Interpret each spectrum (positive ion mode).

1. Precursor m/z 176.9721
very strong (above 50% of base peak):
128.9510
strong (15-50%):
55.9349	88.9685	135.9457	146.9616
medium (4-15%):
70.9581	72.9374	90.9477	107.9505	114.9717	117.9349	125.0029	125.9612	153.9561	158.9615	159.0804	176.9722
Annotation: Likely inorganic or metal-containing ion. RT = 143 s

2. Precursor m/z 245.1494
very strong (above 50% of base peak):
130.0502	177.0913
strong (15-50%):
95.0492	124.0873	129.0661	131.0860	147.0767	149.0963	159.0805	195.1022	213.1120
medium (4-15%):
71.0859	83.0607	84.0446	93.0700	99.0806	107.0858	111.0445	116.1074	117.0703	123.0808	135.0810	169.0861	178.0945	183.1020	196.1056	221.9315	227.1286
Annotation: Composition C11H21N2O4+; not identified further. RT = 143 s

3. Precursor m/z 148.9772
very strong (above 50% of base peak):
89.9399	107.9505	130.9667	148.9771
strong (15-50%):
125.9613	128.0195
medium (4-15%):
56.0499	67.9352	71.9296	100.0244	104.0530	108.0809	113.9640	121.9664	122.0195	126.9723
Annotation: Likely inorganic or metal-containing ion. RT = 144 s

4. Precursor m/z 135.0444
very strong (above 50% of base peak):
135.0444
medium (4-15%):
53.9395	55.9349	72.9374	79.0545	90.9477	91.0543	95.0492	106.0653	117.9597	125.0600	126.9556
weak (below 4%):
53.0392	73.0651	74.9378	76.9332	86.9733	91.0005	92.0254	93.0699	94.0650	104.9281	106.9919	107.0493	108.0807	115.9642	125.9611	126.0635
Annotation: Ion formula probably C8H7O2+. The call may need more than this one scan. RT = 144 s

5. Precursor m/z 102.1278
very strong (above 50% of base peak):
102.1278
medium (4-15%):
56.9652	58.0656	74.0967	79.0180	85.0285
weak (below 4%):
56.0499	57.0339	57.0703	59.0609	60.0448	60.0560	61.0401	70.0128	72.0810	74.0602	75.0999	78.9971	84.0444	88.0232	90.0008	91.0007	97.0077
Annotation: Ion C6H16N+, likely [M+H]+ of C6H15N; structure open. RT = 145 s

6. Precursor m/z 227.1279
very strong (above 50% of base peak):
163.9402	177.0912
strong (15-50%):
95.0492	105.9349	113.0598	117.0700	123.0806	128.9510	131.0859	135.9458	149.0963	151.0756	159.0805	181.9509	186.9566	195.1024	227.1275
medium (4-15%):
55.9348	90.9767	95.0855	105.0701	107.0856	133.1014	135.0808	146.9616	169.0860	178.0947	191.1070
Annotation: Ion formula probably C12H19O4+. RT = 145 s.
Peaks:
  m/z 95.0492 C6H7O+
  m/z 95.0855 C7H11+
  m/z 105.0701 C8H9+
  m/z 107.0856 C8H11+
  m/z 113.0598 C6H9O2+
  m/z 117.0700 C9H9+
  m/z 123.0806 C8H11O+
  m/z 131.0859 C10H11+
  m/z 133.1014 C10H13+
  m/z 135.0808 C9H11O+
  m/z 149.0963 C10H13O+
  m/z 151.0756 C9H11O2+
  m/z 159.0805 C11H11O+
  m/z 169.0860 C9H13O3+
  m/z 177.0912 C11H13O2+
  m/z 191.1070 C12H15O2+
  m/z 195.1024 C11H15O3+
  m/z 227.1275 precursor

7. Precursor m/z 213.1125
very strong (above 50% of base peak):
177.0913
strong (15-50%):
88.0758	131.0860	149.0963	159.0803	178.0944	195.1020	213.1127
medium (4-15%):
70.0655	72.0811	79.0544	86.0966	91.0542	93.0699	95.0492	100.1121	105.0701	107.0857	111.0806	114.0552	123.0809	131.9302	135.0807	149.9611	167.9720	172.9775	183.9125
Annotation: Mass differences fit H2O to 195.1020, 2 H2O to 177.0913, 3 H2O to 159.0803, CH2O2 + H2O to 149.0963. Low-mass fragments fit 149.0963 C10H13O+, 135.0807 C9H11O+, 111.0806 C7H11O+, 107.0857 C8H11+, 95.0492 C6H7O+, 93.0699 C7H9+, 91.0542 C7H7+, 88.0758 C4H10NO+, 79.0544 C6H7+, 72.0811 C4H10N+, 70.0655 C4H8N+. RT = 146 s

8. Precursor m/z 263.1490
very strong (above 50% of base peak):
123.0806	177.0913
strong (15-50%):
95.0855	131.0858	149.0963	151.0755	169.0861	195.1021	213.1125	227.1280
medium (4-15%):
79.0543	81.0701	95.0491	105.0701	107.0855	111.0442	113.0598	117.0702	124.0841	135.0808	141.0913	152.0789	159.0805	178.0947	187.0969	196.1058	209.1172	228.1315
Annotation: Ion C12H23O6+, likely [M+H]+ of C12H22O6; structure open. RT = 147 s.
Peaks:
  m/z 79.0543 C6H7+
  m/z 81.0701 C6H9+
  m/z 95.0491 C6H7O+
  m/z 95.0855 C7H11+
  m/z 105.0701 C8H9+
  m/z 107.0855 C8H11+
  m/z 111.0442 C6H7O2+
  m/z 113.0598 C6H9O2+
  m/z 117.0702 C9H9+
  m/z 123.0806 C8H11O+
  m/z 131.0858 C10H11+
  m/z 135.0808 C9H11O+
  m/z 141.0913 C8H13O2+
  m/z 149.0963 C10H13O+
  m/z 151.0755 C9H11O2+
  m/z 159.0805 C11H11O+
  m/z 169.0861 C9H13O3+
  m/z 177.0913 C11H13O2+
  m/z 187.0969 C9H15O4+
  m/z 195.1021 C11H15O3+
  m/z 209.1172 C12H17O3+
  m/z 213.1125 C11H17O4+
  m/z 227.1280 C12H19O4+

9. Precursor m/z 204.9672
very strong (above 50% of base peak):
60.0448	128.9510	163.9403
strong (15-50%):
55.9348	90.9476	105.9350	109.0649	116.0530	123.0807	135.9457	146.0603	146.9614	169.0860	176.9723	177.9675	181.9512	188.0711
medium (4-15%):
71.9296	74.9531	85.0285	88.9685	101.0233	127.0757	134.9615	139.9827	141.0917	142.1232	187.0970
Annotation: Probably not a sample metabolite as such: iron adduct ion, FeC4H7NO5+. RT = 148 s

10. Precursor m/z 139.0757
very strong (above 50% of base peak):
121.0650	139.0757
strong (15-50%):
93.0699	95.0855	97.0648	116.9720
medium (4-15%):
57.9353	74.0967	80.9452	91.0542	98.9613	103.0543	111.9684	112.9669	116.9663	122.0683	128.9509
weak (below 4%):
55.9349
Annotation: Ion C8H11O2+, likely [M+H]+ of C8H10O2; structure open. RT = 148 s.
Peaks:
  m/z 91.0542 C7H7+
  m/z 93.0699 C7H9+
  m/z 95.0855 C7H11+
  m/z 97.0648 C6H9O+
  m/z 103.0543 C8H7+
  m/z 121.0650 C8H9O+
  m/z 139.0757 precursor

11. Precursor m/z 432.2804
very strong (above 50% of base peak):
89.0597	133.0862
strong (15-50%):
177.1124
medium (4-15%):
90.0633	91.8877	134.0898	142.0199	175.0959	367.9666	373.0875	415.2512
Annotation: Tentatively Nonaethylene glycol, OCCOCCOCCOCCOCCOCCOCCOCCOCCO (C18H38O10, [M+NH4]+). Class: Organooxygen compounds. A better scan would help confirm this. RT = 149 s.
Peaks:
  m/z 89.0597 C4H9O2+
  m/z 133.0862 C6H13O3+
  m/z 175.0959 C8H15O4+
  m/z 177.1124 C8H17O4+
Ranked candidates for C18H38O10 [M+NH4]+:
  Nonaethylene glycol, OCCOCCOCCOCCOCCOCCOCCOCCOCCO 64%
  none of these 36%

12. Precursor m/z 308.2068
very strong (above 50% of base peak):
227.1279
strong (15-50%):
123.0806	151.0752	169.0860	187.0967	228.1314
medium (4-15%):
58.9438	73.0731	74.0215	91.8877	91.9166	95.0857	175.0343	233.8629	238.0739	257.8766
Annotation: Ion C14H30NO6+, likely [M+NH4]+ of C14H26O6; structure open. RT = 150 s.
Peaks:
  m/z 95.0857 C7H11+
  m/z 123.0806 C8H11O+
  m/z 151.0752 C9H11O2+
  m/z 169.0860 C9H13O3+
  m/z 227.1279 C12H19O4+

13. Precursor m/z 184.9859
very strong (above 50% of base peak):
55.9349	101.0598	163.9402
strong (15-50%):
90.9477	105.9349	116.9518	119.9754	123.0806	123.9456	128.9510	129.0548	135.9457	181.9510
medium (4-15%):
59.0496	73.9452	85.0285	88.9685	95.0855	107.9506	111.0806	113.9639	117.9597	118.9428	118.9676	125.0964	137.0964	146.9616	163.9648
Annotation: Likely inorganic or metal-containing ion. RT = 150 s

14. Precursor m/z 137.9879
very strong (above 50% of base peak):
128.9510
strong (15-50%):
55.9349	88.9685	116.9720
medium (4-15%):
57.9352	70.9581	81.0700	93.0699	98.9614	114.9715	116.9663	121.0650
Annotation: Likely inorganic or metal-containing ion. RT = 150 s

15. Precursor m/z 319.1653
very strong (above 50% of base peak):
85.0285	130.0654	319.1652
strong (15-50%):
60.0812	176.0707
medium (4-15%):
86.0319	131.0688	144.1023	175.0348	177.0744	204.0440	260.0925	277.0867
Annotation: Tentatively C[N+](C)(C)CC(CC(=O)[O-])OC(=O)Cc1c[nH]c2ccccc12 (C17H22N2O4, [M+H]+). Class: Indoles and derivatives. RT = 152 s.
Peaks:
  m/z 60.0812 C3H10N+
  m/z 85.0285 C4H5O2+
  m/z 130.0654 C9H8N+
  m/z 144.1023 C7H14NO2+
  m/z 176.0707 C10H10NO2+
  m/z 260.0925 C14H14NO4+
  m/z 319.1652 precursor
Ranked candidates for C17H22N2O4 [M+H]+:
  C[N+](C)(C)CC(CC(=O)[O-])OC(=O)Cc1c[nH]c2ccccc12 61%
  none of these 39%

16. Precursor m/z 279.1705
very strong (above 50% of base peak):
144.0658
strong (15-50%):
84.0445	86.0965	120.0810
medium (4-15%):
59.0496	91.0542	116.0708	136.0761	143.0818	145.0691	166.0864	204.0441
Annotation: Ion formula probably C15H23N2O3+. Class: Carboxylic acids and derivatives. RT = 153 s.
Peaks:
  m/z 59.0496 C3H7O+
  m/z 84.0445 C4H6NO+
  m/z 86.0965 C5H12N+
  m/z 91.0542 C7H7+
  m/z 116.0708 C5H10NO2+
  m/z 120.0810 C8H10N+
  m/z 136.0761 C8H10NO+
  m/z 143.0818 C6H11N2O2+
  m/z 144.0658 C6H10NO3+
  m/z 166.0864 C9H12NO2+

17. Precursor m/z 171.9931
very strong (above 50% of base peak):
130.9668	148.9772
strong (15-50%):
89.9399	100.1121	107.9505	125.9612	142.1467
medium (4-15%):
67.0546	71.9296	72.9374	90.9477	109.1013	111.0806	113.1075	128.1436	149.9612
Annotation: Likely inorganic or metal-containing ion. RT = 154 s

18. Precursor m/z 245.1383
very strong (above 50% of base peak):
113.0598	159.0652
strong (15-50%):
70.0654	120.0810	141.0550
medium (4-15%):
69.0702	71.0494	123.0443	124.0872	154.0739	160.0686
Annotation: Low-mass fragments fit 159.0652 C7H11O4+, 141.0550 C7H9O3+, 124.0872 C6H10N3+, 120.0810 C8H10N+, 113.0598 C6H9O2+, 71.0494 C4H7O+, 70.0654 C4H8N+, 69.0702 C5H9+. Commonly read as 120.0810 (phenylalanine immonium), 70.0654 (proline immonium), though other structures fit. RT = 157 s

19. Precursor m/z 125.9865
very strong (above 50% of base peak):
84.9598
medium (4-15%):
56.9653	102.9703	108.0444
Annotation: Probably not a sample metabolite as such: calcium adduct ion, CaC3H4NO2+. RT = 157 s

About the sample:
Species: Homo sapiens
MS platform: Q Exactive
Study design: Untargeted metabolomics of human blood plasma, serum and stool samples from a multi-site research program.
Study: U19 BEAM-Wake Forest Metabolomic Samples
